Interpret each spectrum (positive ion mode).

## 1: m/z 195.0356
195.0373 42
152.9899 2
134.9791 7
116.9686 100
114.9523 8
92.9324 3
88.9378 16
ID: Reads as inorganic or metal-containing ion. Elutes at 193 s.

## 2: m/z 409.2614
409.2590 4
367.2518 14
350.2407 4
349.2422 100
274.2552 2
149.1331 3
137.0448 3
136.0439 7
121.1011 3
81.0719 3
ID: Losses from the precursor: C2H2O to 367.2518, C2H4O2 to 349.2422. Elutes at 207 s.

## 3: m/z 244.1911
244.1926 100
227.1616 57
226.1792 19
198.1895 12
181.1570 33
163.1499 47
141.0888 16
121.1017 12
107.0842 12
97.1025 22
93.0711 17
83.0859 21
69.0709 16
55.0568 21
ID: Ion formula C13H26NO3+; adduct and structure open. Another ion of the same compound would help confirm this. Elutes at 203 s.

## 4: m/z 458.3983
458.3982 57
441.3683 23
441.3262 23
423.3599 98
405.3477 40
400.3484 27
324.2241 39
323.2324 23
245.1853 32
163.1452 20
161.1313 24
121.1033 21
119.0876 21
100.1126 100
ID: Ion formula probably C30H52NO2+. Elutes at 222 s.

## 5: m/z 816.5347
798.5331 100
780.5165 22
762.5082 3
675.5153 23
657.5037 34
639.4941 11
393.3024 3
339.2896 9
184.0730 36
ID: Ion formula probably C43H79NO11P+. Elutes at 218 s.
Peak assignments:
- 798.5331 = C43H77NO10P+ (loss of H2O)
- 780.5165 = C43H75NO9P+ (loss of 2 H2O)
- 339.2896 = C21H39O3+
- 184.0730 = C5H15NO4P+

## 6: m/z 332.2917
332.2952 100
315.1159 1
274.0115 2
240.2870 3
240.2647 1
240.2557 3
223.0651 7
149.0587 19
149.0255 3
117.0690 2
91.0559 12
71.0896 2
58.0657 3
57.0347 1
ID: Ion formula probably C20H39NNaO+. Another ion of the same compound would help confirm this. Elutes at 221 s.

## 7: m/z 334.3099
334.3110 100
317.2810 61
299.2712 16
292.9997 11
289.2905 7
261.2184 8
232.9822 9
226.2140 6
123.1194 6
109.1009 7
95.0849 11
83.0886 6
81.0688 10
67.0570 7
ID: Ion formula C22H40NO+; adduct and structure open. This scan alone may not settle the call. Elutes at 204 s.

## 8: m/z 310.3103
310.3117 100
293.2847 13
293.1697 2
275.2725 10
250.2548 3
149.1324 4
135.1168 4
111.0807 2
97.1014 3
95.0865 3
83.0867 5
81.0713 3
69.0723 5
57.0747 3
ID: Likely the lipid FA 20:1 amide (C20H39NO, [M+H]+). Elutes at 221 s.
Peak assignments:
- 310.3117 = C20H40NO+ (precursor)
- 293.2847 = C20H37O+ (loss of NH3)
- 275.2725 = C20H35+ (loss of H2O + NH3)
- 250.2548 = C17H32N+ (loss of C3H8O)
- 149.1324 = C11H17+ (loss of C9H23NO)
- 135.1168 = C10H15+ (loss of C10H25NO)
- 111.0807 = C7H11O+ (loss of C13H29N)
- 97.1014 = C7H13+
- 95.0865 = C7H11+
- 83.0867 = C6H11+
- 81.0713 = C6H9+

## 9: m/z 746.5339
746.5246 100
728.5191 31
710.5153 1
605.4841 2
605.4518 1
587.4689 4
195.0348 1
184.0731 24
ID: Ranked ion formulas (unconfirmed): C40H77NO9P+ (score 0.14, explains 96%). Elutes at 212 s.

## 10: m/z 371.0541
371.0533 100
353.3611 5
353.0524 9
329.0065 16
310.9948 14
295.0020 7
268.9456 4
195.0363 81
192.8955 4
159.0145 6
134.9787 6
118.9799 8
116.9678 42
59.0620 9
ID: Reads as metal adduct ion. Elutes at 219 s.

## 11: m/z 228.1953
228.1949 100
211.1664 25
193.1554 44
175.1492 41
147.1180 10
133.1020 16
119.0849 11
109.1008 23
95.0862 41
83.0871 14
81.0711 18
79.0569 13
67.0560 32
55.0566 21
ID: Ion formula C13H26NO2+; adduct and structure open. Elutes at 203 s.

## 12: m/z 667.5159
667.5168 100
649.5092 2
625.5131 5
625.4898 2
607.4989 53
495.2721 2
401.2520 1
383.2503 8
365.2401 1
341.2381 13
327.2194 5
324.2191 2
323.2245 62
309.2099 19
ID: Ranked ion formulas (unconfirmed): C45H67N2O2+ (score 0.65, explains 84%). Top candidate: [M+H]+ of C45H66N2O2. Assuming C45H67N2O2+: fragments: 625.5131 C43H65N2O+, 607.4989 C43H63N2+, 383.2503 C27H31N2+. Losses from the precursor: C2H4O2 to 607.4989. Elutes at 197 s.

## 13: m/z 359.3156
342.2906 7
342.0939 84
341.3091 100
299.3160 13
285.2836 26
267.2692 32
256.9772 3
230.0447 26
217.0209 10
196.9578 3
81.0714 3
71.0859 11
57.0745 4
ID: Ion formula C21H43O4+; adduct and structure open. This scan alone may not settle the call. Elutes at 219 s.

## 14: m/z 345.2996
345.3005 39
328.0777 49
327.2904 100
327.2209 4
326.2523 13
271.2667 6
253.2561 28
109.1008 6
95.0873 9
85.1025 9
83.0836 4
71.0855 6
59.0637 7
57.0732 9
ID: A weak lead: MG 17:0, C20H40O4, [M+H]+. This scan alone may not settle the call. Elutes at 191 s.
Peak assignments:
- 345.3005 = C20H41O4+ (precursor)
- 327.2904 = C20H39O3+ (loss of H2O)
- 109.1008 = C8H13+
- 85.1025 = C6H13+
- 71.0855 = C5H11+

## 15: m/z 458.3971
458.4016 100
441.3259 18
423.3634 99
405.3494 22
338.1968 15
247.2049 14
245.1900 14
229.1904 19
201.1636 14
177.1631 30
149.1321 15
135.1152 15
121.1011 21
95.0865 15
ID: Ion formula probably C30H52NO2+. This scan alone may not settle the call. Elutes at 199 s.
Peak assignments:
- 458.4016 = C30H52NO2+ (precursor)
- 423.3634 = C30H47O+ (loss of H2O + NH3)
- 405.3494 = C30H45+ (loss of 2 H2O + NH3)
- 247.2049 = C17H27O+
- 245.1900 = C17H25O+
- 201.1636 = C15H21+
- 177.1631 = C13H21+
- 149.1321 = C11H17+
- 121.1011 = C9H13+
- 95.0865 = C7H11+

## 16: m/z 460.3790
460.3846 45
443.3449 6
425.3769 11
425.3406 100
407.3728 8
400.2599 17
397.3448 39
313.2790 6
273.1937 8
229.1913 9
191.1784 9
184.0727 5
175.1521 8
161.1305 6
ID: Ion formula probably C29H50NO3+. This scan alone may not settle the call. Elutes at 204 s.
Peak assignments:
- 460.3846 = C29H50NO3+ (precursor)
- 425.3406 = C29H45O2+ (loss of H2O + NH3)
- 397.3448 = C28H45O+ (loss of CH5NO2)
- 191.1784 = C14H23+

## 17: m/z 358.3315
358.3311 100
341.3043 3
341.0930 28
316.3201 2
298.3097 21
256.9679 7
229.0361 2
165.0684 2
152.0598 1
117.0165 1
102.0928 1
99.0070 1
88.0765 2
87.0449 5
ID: Low-mass fragments fit 88.0765 C4H10NO+, 87.0449 C4H7O2+. Elutes at 212 s.

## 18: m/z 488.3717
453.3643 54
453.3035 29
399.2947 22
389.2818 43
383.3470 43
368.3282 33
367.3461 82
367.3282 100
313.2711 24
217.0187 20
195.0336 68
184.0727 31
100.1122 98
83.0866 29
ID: Low-mass fragments fit 100.1122 C6H14N+, 83.0866 C6H11+. Elutes at 219 s.

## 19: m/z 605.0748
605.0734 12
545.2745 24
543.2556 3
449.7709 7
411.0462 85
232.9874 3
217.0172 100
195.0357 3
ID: Ranked ion formulas (unconfirmed): C18H27N2O17P2+ (score 0.09, explains 66%). Elutes at 205 s.

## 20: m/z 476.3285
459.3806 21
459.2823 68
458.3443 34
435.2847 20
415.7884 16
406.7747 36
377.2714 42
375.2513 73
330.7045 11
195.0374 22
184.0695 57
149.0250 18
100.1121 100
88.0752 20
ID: Low-mass fragments fit 100.1121 C6H14N+, 88.0752 C4H10NO+. Elutes at 222 s.

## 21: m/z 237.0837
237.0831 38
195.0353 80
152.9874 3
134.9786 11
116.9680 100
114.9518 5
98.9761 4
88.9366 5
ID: Probably not a sample metabolite as such: calcium adduct ion, CaC8H21O3S+. Elutes at 206 s.

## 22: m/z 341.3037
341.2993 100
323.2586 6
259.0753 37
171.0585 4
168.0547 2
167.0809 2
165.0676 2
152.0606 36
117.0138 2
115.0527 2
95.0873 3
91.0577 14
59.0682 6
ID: Ion formula probably C21H41O3+. This scan alone may not settle the call. Elutes at 219 s.

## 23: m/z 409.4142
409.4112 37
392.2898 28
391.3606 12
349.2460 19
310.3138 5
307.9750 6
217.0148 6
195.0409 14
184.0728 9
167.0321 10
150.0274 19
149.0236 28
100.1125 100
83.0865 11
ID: Low-mass fragments fit 100.1125 C6H14N+, 83.0865 C6H11+. Elutes at 222 s.

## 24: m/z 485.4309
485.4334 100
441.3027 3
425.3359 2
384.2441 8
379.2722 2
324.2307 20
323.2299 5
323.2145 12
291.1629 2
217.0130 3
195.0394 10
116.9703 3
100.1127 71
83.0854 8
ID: Ranked ion formulas (unconfirmed): C28H57N2O4+ (score 0.21, explains 35%). Low-mass fragments fit 100.1127 C6H14N+, 83.0854 C6H11+. Elutes at 190 s.

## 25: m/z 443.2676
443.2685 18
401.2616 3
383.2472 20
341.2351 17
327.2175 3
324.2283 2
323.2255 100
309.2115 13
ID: Ranked ion formulas (unconfirmed): C29H35N2O2+ (score 0.43, explains 95%). Losses from the precursor: C2H4O2 to 383.2472. Elutes at 196 s.

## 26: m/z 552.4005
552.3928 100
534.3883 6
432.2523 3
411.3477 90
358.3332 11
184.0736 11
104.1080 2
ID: Ranked ion formulas (unconfirmed): C28H59NO7P+ (score 0.88, explains 85%). Top candidate: [M+H]+ of C28H58NO7P. Assuming C28H59NO7P+: fragments: 534.3883 C28H57NO6P+, 411.3477 C25H47O4+, 358.3332 C21H44NO3+, 184.0736 C5H15NO4P+. Elutes at 209 s.

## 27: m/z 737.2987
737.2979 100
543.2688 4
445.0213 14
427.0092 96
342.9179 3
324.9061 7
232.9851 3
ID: Ranked ion formulas (unconfirmed): C29H54O19P+ (score 0.08, explains 92%). Elutes at 205 s.

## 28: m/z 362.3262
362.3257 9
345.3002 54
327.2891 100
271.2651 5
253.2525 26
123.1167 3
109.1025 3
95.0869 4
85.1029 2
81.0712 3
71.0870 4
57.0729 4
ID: Likely the lipid MG 17:0 (C20H40O4, [M+NH4]+). Elutes at 191 s.
Peak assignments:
- 362.3257 = C20H44NO4+ (precursor)
- 345.3002 = C20H41O4+ (loss of NH3)
- 327.2891 = C20H39O3+ (loss of H2O + NH3)
- 271.2651 = C17H35O2+ (loss of C3H9NO2)
- 253.2525 = C17H33O+ (loss of C3H11NO3)

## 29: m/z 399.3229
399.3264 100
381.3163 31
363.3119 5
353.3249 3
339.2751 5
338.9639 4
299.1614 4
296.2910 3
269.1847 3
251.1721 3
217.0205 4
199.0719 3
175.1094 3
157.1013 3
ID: Ion formula probably C27H43O2+. Elutes at 207 s.

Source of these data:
Organism: Homo sapiens
Method: positive mode QTOF
Material: cultured liver cells
Strain: HepG2
Data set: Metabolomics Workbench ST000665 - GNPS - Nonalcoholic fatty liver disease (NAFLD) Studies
